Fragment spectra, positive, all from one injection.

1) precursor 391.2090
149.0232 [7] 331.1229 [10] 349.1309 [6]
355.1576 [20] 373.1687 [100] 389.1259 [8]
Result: Best ion formula, uncertain: C20H32NaO6+. A better scan would help confirm this. The spectrum may be mixed. Retention 10.6 min. Energy setting: 32.

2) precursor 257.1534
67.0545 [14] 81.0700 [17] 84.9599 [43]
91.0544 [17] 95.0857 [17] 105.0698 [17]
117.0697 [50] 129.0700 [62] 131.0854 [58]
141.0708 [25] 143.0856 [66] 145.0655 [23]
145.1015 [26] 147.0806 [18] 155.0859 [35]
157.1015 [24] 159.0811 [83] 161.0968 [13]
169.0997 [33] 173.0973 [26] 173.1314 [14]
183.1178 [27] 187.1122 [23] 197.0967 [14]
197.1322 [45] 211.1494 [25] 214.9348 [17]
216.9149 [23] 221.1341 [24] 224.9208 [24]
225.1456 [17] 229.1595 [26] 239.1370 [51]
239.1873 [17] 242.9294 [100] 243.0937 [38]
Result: Losses from the precursor: C2H4O2 to 197.1322. By mass alone: 157.1015 C12H13+, 155.0859 C12H11+, 145.1015 C11H13+, 143.0856 C11H11+, 131.0854 C10H11+, 129.0700 C10H9+, 117.0697 C9H9+, 105.0698 C8H9+, 95.0857 C7H11+, 91.0544 C7H7+, 81.0700 C6H9+, 67.0545 C5H7+. Commonly read as 91.0544 (benzyl or tropylium), though other structures fit. No formula scored well. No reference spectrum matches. The spectrum may be mixed. Retention 10.7 min. Energy setting: 32.

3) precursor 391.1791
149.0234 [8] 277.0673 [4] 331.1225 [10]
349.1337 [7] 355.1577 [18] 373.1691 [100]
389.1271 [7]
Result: Likely metal adduct ion. The spectrum may be mixed. Retention 10.6 min. Energy setting: 32.

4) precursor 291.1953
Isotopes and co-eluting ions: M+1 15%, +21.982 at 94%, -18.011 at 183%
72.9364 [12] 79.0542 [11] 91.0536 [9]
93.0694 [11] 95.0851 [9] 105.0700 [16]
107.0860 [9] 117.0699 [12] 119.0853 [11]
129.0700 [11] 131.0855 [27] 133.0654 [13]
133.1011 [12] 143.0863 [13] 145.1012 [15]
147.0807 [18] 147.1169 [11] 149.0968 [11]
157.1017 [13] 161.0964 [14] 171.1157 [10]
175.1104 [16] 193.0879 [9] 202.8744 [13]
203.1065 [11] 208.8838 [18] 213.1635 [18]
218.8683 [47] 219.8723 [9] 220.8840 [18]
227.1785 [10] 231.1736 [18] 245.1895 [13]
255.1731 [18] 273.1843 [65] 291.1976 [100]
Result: Losses from the precursor: H2O to 273.1843, CH2O2 to 245.1895, C2H4O2 to 231.1736, CH2O2 + H2O to 227.1785. By mass alone: 157.1017 C12H13+, 149.0968 C10H13O+, 147.1169 C11H15+, 145.1012 C11H13+, 133.1011 C10H13+, 131.0855 C10H11+, 129.0700 C10H9+, 119.0853 C9H11+, 117.0699 C9H9+, 107.0860 C8H11+, 105.0700 C8H9+, 95.0851 C7H11+, 93.0694 C7H9+, 79.0542 C6H7+. No formula scored well. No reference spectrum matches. Retention 10.6 min. Energy setting: 32.

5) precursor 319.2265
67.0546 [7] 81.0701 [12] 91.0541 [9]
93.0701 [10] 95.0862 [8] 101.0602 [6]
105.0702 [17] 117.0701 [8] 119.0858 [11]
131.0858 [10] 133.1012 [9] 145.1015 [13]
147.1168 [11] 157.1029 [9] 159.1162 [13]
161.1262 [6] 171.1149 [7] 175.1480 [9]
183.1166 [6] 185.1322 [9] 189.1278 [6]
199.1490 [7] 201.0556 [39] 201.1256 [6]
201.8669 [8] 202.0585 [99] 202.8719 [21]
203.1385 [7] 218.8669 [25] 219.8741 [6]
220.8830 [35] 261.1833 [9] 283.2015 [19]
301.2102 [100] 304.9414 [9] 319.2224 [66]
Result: By mass alone: 147.1168 C11H15+, 145.1015 C11H13+, 133.1012 C10H13+, 131.0858 C10H11+, 119.0858 C9H11+, 117.0701 C9H9+, 105.0702 C8H9+, 101.0602 C5H9O2+, 95.0862 C7H11+, 93.0701 C7H9+, 91.0541 C7H7+, 81.0701 C6H9+, 67.0546 C5H7+. No formula scored well. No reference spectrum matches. The spectrum may be mixed. Retention 10.7 min. Energy setting: 32.

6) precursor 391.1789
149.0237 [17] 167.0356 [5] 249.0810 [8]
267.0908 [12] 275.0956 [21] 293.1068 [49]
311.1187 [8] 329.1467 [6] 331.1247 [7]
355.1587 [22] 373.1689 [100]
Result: Losses from the precursor: H2O to 373.1689. No formula scored well. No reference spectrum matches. The spectrum may be mixed. Retention 10.7 min. Energy setting: 32.

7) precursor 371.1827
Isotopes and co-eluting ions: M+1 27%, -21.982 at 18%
183.0333 [1] 283.1309 [1][C16H20NaO3+ (C4H8O2 lost)] 353.1717 [7][C20H26NaO4+ (H2O lost)]
357.1901 [1] 371.1824 [100][C20H28NaO5+ precursor]
Result: Likely formula C20H28O5 ([M+Na]+, ion C20H28NaO5+). Retention 10.7 min. Energy setting: 32.
Possible structures for C20H28O5 [M+Na]+ (probability): 16% Isocohumulone, CC(C)=CCC(=O)C1(O)C(O)=C(C(=O)C(C)C)C(=O)C1CC=C(C)C | 3% Elisapterosin A, CC1CC2C3C(C)(C)OC4(O)C(=O)C5(O)C(C)CCC1C25C(=O)C34C | 81% not listed

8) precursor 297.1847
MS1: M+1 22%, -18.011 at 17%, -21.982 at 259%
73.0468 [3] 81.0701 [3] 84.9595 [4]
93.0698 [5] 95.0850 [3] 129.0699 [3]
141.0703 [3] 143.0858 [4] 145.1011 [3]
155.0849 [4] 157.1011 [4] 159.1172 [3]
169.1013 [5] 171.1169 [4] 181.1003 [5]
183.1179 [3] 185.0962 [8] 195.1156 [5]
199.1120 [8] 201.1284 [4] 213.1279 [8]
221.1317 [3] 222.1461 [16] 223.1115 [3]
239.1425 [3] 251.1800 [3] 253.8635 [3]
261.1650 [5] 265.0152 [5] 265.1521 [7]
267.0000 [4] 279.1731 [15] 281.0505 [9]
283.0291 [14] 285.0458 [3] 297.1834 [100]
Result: Best ion formula, uncertain: C20H25O2+. A better scan would help confirm this. Retention 10.7 min. Energy setting: 32.

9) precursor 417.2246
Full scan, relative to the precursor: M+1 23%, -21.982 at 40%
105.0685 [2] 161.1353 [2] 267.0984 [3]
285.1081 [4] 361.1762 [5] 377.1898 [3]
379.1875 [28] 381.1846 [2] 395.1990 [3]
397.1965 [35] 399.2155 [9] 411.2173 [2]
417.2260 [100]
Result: Likely formula C22H34O6 ([M+Na]+, ion C22H34NaO6+). Retention 10.7 min. Energy setting: 32.

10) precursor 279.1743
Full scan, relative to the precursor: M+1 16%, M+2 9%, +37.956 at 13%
84.9598 [2] 93.0699 [2][C7H9+] 95.0856 [2][C7H11+]
129.0702 [2][C10H9+] 131.0852 [2][C10H11+] 145.1008 [2][C11H13+]
149.0233 [8] 155.0858 [2][C12H11+] 167.0854 [3][C13H11+]
169.1019 [3][C13H13+] 179.0851 [2][C14H11+] 181.1013 [5][C14H13+ (C6H10O lost)]
183.1178 [3][C14H15+ (C6H8O lost)] 185.0972 [2][C13H13O+ (C7H10 lost)] 193.1023 [2][C15H13+ (C5H10O lost)]
195.0815 [2][C14H11O+ (C6H12 lost)] 195.1176 [6][C15H15+ (C5H8O lost)] 197.0975 [2]
197.1335 [2][C15H17+ (C5H6O lost)] 199.1132 [2] 205.1012 [3][C16H13+ (C4H10O lost)]
207.1169 [2][C16H15+ (C4H8O lost)] 208.8835 [2] 209.0953 [3][C15H13O+ (C5H10 lost)]
209.1337 [2] 211.1120 [3][C15H15O+ (C5H8 lost)] 219.1173 [4][C17H15+ (C3H8O lost)]
221.1322 [3][C17H17+ (C3H6O lost)] 223.1096 [6] 233.1342 [2]
235.1496 [4] 237.1198 [4] 251.1802 [3][C19H23+ (CO lost)]
261.1635 [12][C20H21+ (H2O lost)] 265.0783 [2] 279.1742 [100][C20H23O+ precursor]
Result: Tentatively the lipid FA 20:8 (C20H24O2, [M+H-H2O]+). Retention 10.6 min. Energy setting: 32.

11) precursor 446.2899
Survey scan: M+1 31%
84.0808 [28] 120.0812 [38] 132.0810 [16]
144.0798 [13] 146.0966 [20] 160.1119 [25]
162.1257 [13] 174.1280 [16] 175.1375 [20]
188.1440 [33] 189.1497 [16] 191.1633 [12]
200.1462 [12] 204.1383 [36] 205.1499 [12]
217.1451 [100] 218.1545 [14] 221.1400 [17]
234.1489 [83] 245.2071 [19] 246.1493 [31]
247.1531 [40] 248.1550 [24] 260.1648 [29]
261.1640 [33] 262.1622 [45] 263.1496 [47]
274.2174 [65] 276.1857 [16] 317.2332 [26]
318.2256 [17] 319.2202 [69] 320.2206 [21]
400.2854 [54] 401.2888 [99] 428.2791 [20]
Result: Losses from the precursor: H2O to 428.2791, CH2O2 to 400.2854. By mass alone: 174.1280 C12H16N+, 160.1119 C11H14N+, 146.0966 C10H12N+, 132.0810 C9H10N+, 120.0812 C8H10N+, 84.0808 C5H10N+. Commonly read as 120.0812 (phenylalanine immonium), 84.0808 (lysine or pipecolate immonium), though other structures fit. No formula scored well. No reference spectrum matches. Retention 10.7 min. Energy setting: 32.

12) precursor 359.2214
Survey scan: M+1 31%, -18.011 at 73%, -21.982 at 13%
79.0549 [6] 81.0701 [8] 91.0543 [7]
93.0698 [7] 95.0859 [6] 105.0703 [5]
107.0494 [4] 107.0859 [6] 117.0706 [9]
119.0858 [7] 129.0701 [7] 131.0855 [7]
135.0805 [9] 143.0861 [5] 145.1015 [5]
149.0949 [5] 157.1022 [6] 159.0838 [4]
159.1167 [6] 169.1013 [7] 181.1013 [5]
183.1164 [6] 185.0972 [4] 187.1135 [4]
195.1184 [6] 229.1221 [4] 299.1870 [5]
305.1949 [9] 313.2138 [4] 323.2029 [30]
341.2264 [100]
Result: Composition C22H31O4+; not identified further. A better scan would help confirm this. Retention 10.6 min. Energy setting: 32.

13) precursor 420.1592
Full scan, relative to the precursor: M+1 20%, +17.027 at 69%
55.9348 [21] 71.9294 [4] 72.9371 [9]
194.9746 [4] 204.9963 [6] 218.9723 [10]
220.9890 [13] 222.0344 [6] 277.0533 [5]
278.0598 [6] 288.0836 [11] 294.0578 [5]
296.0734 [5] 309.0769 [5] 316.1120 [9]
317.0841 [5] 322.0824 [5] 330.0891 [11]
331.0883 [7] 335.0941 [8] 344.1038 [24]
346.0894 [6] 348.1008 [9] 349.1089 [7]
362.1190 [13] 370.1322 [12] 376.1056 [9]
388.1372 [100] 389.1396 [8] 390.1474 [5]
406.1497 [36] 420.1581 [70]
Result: Reads as iron adduct ion (FeC18H35NO4Cl+). A better scan would help confirm this. Retention 10.6 min. Energy setting: 32.

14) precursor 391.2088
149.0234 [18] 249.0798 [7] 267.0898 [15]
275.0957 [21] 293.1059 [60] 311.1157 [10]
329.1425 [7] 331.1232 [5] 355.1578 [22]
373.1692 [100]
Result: Best ion formula, uncertain: C20H32NaO6+. A better scan would help confirm this. The spectrum may be mixed. Retention 10.7 min. Energy setting: 32.

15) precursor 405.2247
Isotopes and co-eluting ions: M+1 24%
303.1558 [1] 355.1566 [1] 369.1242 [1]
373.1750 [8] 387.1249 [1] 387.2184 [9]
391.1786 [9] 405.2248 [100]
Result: Best ion formula, uncertain: C21H34NaO6+. A better scan would help confirm this. Retention 10.6 min. Energy setting: 32.

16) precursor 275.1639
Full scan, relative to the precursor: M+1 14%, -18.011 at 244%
81.0701 [6][C6H9+] 91.0545 [7][C7H7+] 93.0698 [6][C7H9+]
105.0701 [15][C8H9+] 117.0699 [23][C9H9+] 119.0857 [43][C9H11+]
129.0702 [6][C10H9+] 131.0854 [19][C10H11+] 133.1011 [15][C10H13+]
143.0857 [6][C11H11+] 145.0653 [5][C10H9O+] 145.1017 [14][C11H13+]
147.0802 [12][C10H11O+] 147.1168 [6][C11H15+] 155.0856 [7][C12H11+]
157.1012 [5][C12H13+] 159.0803 [37][C11H11O+] 159.1163 [7][C12H15+]
161.0961 [11][C11H13O+] 169.1011 [9][C13H13+] 171.1174 [5][C13H15+]
173.0959 [12][C12H13O+] 173.1320 [7][C13H17+] 183.1167 [5][C14H15+ (C3H8O3 lost)]
187.1113 [5][C13H15O+ (C4H8O2 lost)] 187.1483 [9][C14H19+ (C3H4O3 lost)] 197.1324 [18][C15H17+ (C2H6O3 lost)]
201.1274 [15][C14H17O+ (C3H6O2 lost)] 211.1488 [7][C16H19+ (CH2O2 + H2O lost)] 215.1427 [12][C15H19O+ (C2H4O2 lost)]
221.1328 [5][C17H17+ (3 H2O lost)] 229.1564 [14] 233.1543 [11][C15H21O2+ (C2H2O lost)]
239.1417 [19] 257.1524 [100] 275.1647 [100][C17H23O3+ precursor]
Result: Composition C17H23O3+; not identified further. Retention 10.6 min. Energy setting: 32.

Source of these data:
Mass spectrometer: Thermo Q Exactive HF-X Orbitrap
Study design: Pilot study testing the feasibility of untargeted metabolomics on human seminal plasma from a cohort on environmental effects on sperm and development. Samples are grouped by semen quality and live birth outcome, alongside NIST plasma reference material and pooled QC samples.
Run details: run type: pooled QC; material: Seminal plasma; chromatography: Reversed phase; Acquity UPLC HSS T3 C18 (100 x 2.1mm, 1.8um)
Title: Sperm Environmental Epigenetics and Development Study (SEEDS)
